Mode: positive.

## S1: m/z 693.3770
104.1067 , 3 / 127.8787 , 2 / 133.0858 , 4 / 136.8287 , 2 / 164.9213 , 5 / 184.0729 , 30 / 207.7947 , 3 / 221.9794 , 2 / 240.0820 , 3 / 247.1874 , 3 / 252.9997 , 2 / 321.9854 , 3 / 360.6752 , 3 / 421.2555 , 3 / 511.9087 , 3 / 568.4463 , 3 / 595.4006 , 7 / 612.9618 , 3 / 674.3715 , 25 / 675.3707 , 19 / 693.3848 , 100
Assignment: Mass differences fit H3PO4 to 595.4006. By mass alone: 133.0858 C6H13O3+, 104.1067 C5H14NO+. Retention 10.3 min.

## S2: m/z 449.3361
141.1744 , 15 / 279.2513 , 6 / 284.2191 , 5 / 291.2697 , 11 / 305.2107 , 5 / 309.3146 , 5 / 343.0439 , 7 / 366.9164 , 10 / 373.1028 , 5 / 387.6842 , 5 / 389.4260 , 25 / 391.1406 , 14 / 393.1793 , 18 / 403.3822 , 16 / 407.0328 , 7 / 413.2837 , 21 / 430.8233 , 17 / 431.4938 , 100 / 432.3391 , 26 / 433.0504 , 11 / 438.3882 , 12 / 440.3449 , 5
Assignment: Tentative composition C26H45N2O4+. This scan alone may not settle the call. Much of the strong signal is not assigned to this ion. Retention 11.1 min.

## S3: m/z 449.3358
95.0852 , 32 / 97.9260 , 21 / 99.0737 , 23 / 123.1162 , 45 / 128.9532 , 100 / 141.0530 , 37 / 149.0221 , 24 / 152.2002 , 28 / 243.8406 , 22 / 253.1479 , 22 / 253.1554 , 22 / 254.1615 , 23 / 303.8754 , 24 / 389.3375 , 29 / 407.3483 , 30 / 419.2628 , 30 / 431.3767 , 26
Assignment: Tentative composition C26H45N2O4+. This scan alone may not settle the call. Retention 10.9 min.

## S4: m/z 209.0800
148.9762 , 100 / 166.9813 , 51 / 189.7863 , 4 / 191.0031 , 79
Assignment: Tentative composition C11H13O4+. This scan alone may not settle the call. Much of the strong signal is not assigned to this ion. Retention 11.2 min.

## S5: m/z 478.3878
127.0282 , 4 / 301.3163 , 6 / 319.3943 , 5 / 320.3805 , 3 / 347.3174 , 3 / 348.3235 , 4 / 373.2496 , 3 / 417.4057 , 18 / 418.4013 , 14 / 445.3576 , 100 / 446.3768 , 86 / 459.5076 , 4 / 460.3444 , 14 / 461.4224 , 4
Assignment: Tentative composition C29H52NO4+. Retention 11.3 min.

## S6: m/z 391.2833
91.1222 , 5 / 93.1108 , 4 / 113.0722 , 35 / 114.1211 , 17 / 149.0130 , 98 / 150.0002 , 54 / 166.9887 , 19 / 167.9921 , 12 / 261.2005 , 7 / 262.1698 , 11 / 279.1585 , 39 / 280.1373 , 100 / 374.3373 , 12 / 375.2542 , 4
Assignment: Composition C24H39O4+; not identified further. This scan alone may not settle the call. Much of the strong signal is not assigned to this ion. Retention 11.0 min.

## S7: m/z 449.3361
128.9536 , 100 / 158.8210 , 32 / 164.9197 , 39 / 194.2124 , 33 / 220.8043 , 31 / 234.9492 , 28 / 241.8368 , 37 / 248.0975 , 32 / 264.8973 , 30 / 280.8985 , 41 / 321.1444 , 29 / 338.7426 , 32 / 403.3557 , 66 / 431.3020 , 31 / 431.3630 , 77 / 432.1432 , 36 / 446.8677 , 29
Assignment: Tentative composition C26H45N2O4+. This scan alone may not settle the call. Retention 11.1 min.

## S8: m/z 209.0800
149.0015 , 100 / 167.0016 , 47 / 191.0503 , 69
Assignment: Tentative composition C11H13O4+. This scan alone may not settle the call. Much of the strong signal is not assigned to this ion. Retention 10.8 min.

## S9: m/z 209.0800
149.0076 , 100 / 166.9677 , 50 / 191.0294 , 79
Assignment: Tentative composition C11H13O4+. Much of the strong signal is not assigned to this ion. Retention 11.5 min.

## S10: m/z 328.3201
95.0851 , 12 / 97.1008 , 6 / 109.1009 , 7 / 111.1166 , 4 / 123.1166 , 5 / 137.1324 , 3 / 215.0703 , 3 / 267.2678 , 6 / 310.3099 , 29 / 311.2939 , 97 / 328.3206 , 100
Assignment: Mass differences fit NH3 to 311.2939, H2O to 310.3099. [M+H]+ of C20H41NO2; probably NAE 18:0, CCCCCCCCCCCCCCCCCC(=O)NCCO or a near isomer. Likely class: Organonitrogen compounds. Confidence 0.70. Retention 10.7 min.
Possible structures for C20H41NO2 [M+H]+ (probability): NAE 18:0, CCCCCCCCCCCCCCCCCC(=O)NCCO (0.70); something else (0.30)

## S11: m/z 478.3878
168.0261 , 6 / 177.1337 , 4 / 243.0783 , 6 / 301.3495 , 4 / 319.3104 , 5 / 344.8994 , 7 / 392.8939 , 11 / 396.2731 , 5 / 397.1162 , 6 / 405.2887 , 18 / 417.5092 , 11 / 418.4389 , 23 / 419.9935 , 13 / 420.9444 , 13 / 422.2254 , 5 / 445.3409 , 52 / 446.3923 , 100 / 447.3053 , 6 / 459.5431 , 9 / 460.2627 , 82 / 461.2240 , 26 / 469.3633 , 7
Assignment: Tentative composition C29H52NO4+. This scan alone may not settle the call. Much of the strong signal is not assigned to this ion. Retention 11.5 min.

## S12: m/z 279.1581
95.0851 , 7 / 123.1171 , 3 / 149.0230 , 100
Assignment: Tentatively Dibutyl phthalate, CCCCOC(=O)c1ccccc1C(=O)OCCCC or a related isomer (C16H22O4, [M+H]+). Likely class: Benzene and substituted derivatives. Confidence 0.52. Retention 11.3 min.
Possible structures for C16H22O4 [M+H]+ (probability): Dibutyl phthalate, CCCCOC(=O)c1ccccc1C(=O)OCCCC (0.52); Diisobutyl phthalate, CC(C)COC(=O)c1ccccc1C(=O)OCC(C)C (0.07); MEHP, CCCCC(CC)COC(=O)c1ccccc1C(=O)O (0.05); something else (0.36)

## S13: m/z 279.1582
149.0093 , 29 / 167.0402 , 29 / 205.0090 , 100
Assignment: Composition C16H23O4+; not identified further. This scan alone may not settle the call. Much of the strong signal is not assigned to this ion. Retention 11.5 min.

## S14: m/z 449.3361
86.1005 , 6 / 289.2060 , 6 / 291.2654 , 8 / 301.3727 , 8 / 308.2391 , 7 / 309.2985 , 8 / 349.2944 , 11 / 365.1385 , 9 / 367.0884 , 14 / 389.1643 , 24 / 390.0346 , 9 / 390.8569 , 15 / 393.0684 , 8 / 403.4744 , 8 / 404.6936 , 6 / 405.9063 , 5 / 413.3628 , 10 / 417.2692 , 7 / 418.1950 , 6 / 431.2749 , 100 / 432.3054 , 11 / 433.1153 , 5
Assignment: Tentative composition C26H45N2O4+. This scan alone may not settle the call. Much of the strong signal is not assigned to this ion. Retention 11.2 min.

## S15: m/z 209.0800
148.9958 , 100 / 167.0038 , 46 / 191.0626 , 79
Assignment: Tentative composition C11H13O4+. Much of the strong signal is not assigned to this ion. Retention 10.5 min.

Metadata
Species: Homo sapiens
Mass spectrometer: LTQ Velos ETD
Study design: Plasma lipidomics (LC-MS/MS) and metabolomics of patients with undiagnosed diseases and their family members, compared with a reference population of healthy individuals. Runs include blanks and NIST plasma and pooled QC samples across batches.
This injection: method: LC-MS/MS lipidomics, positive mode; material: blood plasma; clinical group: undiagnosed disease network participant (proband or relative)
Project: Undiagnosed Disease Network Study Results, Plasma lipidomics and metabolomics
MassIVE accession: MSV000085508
